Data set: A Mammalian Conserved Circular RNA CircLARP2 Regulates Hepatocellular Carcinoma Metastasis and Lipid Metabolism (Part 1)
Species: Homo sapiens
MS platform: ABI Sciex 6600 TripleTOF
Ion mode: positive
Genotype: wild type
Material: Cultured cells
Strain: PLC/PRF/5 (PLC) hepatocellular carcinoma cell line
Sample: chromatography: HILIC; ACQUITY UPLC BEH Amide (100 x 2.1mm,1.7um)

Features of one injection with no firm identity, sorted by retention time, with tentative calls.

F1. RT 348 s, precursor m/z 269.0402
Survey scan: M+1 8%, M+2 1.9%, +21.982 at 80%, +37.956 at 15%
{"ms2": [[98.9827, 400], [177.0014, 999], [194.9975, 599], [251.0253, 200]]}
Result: Ion formula C6H15NaO8P+; adduct and structure open. This ion alone may not settle the call.

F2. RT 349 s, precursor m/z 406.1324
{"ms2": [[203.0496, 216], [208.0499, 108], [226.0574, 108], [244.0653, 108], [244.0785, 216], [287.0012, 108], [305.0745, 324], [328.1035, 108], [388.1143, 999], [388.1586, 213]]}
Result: Ion formula probably C14H25NNaO11+.

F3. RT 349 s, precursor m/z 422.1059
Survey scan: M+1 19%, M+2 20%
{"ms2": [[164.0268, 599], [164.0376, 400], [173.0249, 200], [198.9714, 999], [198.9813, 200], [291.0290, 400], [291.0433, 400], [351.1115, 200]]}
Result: No formula scored well. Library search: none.

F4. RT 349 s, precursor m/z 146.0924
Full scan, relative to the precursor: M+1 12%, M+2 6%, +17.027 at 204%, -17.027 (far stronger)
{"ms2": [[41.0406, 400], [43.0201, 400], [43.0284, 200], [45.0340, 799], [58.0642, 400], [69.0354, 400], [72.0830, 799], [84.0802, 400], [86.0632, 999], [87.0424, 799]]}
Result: Ion formula C5H12N3O2+; adduct and structure open. A better scan would help confirm this. Much of the strong signal is not assigned to this ion.

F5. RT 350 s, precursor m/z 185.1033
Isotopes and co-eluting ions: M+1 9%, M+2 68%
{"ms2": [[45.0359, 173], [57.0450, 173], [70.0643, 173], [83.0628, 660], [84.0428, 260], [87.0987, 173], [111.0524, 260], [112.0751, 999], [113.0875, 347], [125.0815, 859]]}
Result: Losses from the precursor: C2H4O2 to 125.0815. By mass alone: 70.0643 C4H8N+, 57.0450 C2H5N2+. No formula scored well. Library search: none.

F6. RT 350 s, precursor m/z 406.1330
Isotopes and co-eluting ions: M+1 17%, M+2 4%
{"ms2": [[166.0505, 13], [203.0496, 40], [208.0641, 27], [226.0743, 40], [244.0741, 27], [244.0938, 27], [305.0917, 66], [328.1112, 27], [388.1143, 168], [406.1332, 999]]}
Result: Ion formula probably C14H25NNaO11+.

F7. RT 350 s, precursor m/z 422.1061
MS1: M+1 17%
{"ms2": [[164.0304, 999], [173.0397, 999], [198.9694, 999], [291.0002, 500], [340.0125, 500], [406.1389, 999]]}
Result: [M+K]+ of C14H25NO11; a weak lead is Glycan Lacto-N-biose, CC(=O)NC1C(O)OC(CO)C(O)C1OC1OC(CO)C(O)C(O)C1O or something close to it. This ion alone may not settle the call. (p = 0.68)

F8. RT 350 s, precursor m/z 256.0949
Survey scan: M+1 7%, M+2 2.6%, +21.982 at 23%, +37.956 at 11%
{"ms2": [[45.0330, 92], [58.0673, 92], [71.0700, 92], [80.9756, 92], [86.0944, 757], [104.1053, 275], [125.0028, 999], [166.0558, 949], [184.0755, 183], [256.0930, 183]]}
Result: Ion formula probably C8H19NO6P+. A better scan would help confirm this. Much of the strong signal is not assigned to this ion.

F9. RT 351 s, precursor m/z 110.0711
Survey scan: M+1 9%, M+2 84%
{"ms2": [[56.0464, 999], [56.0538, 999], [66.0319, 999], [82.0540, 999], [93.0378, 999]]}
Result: Ion formula C5H8N3+; adduct and structure open. A better scan would help confirm this. Much of the strong signal is not assigned to this ion.

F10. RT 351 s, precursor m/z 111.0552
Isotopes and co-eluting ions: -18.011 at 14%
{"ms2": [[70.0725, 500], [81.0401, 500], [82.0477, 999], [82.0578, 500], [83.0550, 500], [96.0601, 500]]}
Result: Ion formula probably C5H7N2O+. May be an in-source fragment. Much of the strong signal is not assigned to this ion.

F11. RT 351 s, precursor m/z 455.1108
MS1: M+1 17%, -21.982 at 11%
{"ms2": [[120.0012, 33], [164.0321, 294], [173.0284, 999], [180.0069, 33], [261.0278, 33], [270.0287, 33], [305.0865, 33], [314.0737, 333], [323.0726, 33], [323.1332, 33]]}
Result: Formula candidates: C19H23N2O9S+ (95% of fragment height). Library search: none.

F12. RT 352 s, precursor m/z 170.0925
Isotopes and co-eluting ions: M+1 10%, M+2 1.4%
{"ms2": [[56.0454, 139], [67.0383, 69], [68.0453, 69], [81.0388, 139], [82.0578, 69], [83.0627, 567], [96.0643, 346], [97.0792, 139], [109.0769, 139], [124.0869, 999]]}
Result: Ion formula C7H12N3O2+; adduct and structure open. This ion alone may not settle the call. Much of the strong signal is not assigned to this ion.

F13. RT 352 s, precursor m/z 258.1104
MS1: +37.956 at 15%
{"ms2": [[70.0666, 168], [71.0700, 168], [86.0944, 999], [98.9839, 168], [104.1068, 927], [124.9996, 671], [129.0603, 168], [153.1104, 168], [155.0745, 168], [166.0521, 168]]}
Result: Ion formula probably C8H21NO6P+. A better scan would help confirm this.

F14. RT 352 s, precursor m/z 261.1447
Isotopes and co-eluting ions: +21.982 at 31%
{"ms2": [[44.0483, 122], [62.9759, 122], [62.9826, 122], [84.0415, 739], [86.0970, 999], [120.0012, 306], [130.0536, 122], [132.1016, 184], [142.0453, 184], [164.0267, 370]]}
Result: Likely formula C11H20N2O5 ([M+H]+, ion C11H21N2O5+).

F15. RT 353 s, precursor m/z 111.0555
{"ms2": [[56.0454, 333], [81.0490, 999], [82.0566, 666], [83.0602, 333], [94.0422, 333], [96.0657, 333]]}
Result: Ion formula probably C5H7N2O+. May be an in-source fragment. Much of the strong signal is not assigned to this ion.

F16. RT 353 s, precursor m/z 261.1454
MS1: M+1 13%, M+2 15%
{"ms2": [[44.0511, 64], [84.0454, 517, "C4H6NO+"], [86.0958, 999, "C5H12N+"], [119.9997, 91], [130.0521, 80], [132.1033, 80], [142.0488, 80, "C6H8NO3+"], [164.0340, 123], [169.0827, 64, "C4H13N2O5+"], [198.1080, 80]]}
Result: [M+H]+ of C11H20N2O5; probably gamma-Glutamylleucine, CC(C)CC(NC(=O)CCC(N)C(=O)O)C(=O)O or a near isomer. Class: Carboxylic acids and derivatives. (p = 0.87).
Possible structures for C11H20N2O5 [M+H]+ (probability): gamma-Glutamylleucine, CC(C)CC(NC(=O)CCC(N)C(=O)O)C(=O)O 0.46; gamma-Glu-Ile, CCC(C)C(NC(=O)CCC(N)C(=O)O)C(=O)O 0.05; CC(C)CC(NC(CCC(N)=O)C(=O)O)C(=O)O 0.04; Glu-Leu, CC(C)CC(NC(=O)C(N)CCC(=O)O)C(=O)O 0.03; something else 0.42

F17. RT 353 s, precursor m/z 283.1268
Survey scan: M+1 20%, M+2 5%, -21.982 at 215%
{"ms2": [[119.9966, 250], [137.9916, 500], [141.9818, 749], [152.0343, 999, "C7H6NO3+"], [164.0268, 250], [170.0287, 250], [237.0843, 250, "C9H14N2NaO4+"], [238.1066, 500, "C10H17NNaO4+"], [247.0976, 250]]}
Result: [M+Na]+ of C11H20N2O5; probably gamma-Glutamylleucine, CC(C)CC(NC(=O)CCC(N)C(=O)O)C(=O)O or a near isomer. Class: Carboxylic acids and derivatives. This ion alone may not settle the call. (p = 0.85)

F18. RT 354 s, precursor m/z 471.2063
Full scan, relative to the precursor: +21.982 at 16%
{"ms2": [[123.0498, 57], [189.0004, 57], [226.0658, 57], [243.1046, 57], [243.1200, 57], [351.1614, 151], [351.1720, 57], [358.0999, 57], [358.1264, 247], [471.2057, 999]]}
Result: Formula candidates: C24H31N4O4S+ (81% of fragment height). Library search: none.

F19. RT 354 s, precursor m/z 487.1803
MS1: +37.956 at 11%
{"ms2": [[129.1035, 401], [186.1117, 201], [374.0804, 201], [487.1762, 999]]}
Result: Ion formula probably C14H37N2O12P2+. This ion alone may not settle the call.

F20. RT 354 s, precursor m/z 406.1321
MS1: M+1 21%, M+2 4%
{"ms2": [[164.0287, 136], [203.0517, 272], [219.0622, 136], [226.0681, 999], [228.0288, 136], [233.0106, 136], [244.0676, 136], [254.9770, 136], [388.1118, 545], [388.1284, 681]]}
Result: Losses from the precursor: C6H12O6 to 226.0681, C8H13NO5 to 203.0517. No formula scored well. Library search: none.

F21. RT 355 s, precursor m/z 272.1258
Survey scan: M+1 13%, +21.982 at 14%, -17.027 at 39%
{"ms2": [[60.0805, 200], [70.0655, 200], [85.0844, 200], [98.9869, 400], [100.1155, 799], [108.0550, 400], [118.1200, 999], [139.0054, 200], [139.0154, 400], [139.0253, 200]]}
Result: Ion formula probably C9H23NO6P+. A better scan would help confirm this. Much of the strong signal is not assigned to this ion.

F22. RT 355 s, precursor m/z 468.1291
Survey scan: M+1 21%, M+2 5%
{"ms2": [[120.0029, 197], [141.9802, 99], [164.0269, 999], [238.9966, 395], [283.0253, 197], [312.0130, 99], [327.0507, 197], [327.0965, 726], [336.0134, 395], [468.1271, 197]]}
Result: Formula candidates: C16H28N3O9P2+ (100% of fragment height). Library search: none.

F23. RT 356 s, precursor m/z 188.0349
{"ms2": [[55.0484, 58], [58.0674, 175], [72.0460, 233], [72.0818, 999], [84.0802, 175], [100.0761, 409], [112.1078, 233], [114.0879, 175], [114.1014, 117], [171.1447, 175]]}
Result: No formula scored well. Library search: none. The spectrum may be mixed.

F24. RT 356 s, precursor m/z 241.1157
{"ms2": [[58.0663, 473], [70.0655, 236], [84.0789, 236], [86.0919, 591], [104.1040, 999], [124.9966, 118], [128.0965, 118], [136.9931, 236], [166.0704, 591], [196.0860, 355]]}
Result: Ion formula C9H18N2NaO4+; adduct and structure open. This ion alone may not settle the call. The spectrum may be mixed.

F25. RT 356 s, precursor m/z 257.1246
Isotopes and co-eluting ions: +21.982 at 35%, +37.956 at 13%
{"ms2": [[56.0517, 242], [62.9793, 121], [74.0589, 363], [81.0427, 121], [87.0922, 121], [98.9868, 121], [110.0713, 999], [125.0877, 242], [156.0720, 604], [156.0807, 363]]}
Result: Ion formula probably C10H17N4O4+.

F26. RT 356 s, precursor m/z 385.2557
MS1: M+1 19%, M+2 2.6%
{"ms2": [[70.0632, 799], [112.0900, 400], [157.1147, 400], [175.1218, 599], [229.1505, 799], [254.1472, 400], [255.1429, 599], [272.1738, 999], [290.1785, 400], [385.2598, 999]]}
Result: No formula scored well. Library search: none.

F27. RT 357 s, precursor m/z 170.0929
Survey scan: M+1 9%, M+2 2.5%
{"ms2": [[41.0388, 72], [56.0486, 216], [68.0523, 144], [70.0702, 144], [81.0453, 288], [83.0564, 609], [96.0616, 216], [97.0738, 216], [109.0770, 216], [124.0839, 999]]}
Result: Ion formula C7H12N3O2+; adduct and structure open. A better scan would help confirm this.

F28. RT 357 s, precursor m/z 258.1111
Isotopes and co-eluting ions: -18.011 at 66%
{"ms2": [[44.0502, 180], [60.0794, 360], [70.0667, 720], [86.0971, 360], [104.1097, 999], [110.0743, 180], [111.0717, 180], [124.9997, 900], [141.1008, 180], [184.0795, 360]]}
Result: Ion formula probably C8H21NO6P+. Much of the strong signal is not assigned to this ion.

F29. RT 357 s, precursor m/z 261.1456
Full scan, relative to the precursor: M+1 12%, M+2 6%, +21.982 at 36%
{"ms2": [[56.0496, 48, "C3H6N+"], [84.0415, 805], [86.0619, 64], [86.0971, 999, "C5H12N+"], [119.9997, 136], [130.0489, 80, "C5H8NO3+"], [132.0985, 86], [142.0488, 229, "C6H8NO3+"], [164.0304, 80], [198.1160, 89]]}
Result: Likely formula C11H20N2O5 ([M+H]+, ion C11H21N2O5+). A better scan would help confirm this. (p = 0.85).
Possible structures for C11H20N2O5 [M+H]+ (probability): gamma-Glutamylleucine, CC(C)CC(NC(=O)CCC(N)C(=O)O)C(=O)O 0.25; gamma-Glu-Ile, CCC(C)C(NC(=O)CCC(N)C(=O)O)C(=O)O 0.12; Glu-Leu, CC(C)CC(NC(=O)C(N)CCC(=O)O)C(=O)O 0.05; something else 0.58

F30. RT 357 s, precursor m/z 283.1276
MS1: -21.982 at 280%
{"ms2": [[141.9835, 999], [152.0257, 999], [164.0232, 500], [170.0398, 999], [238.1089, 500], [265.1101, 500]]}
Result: Ion formula C11H20N2NaO5+; adduct and structure open. This ion alone may not settle the call. Much of the strong signal is not assigned to this ion.

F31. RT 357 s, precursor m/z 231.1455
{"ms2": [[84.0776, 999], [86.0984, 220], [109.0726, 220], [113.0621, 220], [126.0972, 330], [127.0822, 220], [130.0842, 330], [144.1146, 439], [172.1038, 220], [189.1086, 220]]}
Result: Ion formula C9H19N4O3+; adduct and structure open. A better scan would help confirm this.

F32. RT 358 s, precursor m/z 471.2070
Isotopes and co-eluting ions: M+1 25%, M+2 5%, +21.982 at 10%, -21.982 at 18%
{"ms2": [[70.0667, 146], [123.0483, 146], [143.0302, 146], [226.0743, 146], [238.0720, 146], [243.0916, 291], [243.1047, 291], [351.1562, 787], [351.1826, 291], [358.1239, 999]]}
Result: Formula candidates: C20H31N4O9+ (81% of fragment height). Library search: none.

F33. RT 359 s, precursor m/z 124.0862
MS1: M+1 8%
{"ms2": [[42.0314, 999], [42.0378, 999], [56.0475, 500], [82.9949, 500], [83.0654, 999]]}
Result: Ion formula probably C6H10N3+. Much of the strong signal is not assigned to this ion.

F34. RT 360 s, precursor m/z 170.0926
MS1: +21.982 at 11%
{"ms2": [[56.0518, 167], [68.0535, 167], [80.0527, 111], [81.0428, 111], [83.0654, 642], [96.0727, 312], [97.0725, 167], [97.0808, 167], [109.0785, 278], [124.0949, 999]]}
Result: Likely formula C7H11N3O2 ([M+H]+, ion C7H12N3O2+). Much of the strong signal is not assigned to this ion.
